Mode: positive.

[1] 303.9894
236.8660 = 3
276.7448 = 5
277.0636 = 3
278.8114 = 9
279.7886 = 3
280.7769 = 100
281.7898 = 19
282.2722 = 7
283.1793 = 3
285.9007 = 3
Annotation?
Reads as inorganic or metal-containing ion. (p = 0.65). Retention 18.6 min.

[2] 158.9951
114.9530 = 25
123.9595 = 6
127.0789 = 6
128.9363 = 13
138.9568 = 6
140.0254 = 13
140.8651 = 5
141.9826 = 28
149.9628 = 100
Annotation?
Reads as inorganic or metal-containing ion. (p = 0.65). Retention 18.7 min.

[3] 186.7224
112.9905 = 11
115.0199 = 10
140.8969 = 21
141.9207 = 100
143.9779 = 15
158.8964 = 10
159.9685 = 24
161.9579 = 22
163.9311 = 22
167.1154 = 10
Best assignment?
Reads as inorganic or metal-containing ion. (p = 0.65). Retention 19.4 min.

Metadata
Organism: Fungi
Instrument: amaZon X
Preparation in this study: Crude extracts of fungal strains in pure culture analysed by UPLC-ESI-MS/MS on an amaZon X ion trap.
Setting: root endosphere isolate
Method: UPLC-ESI-MS/MS, amaZon X
Material: crude extract of pure fungal culture
Dataset: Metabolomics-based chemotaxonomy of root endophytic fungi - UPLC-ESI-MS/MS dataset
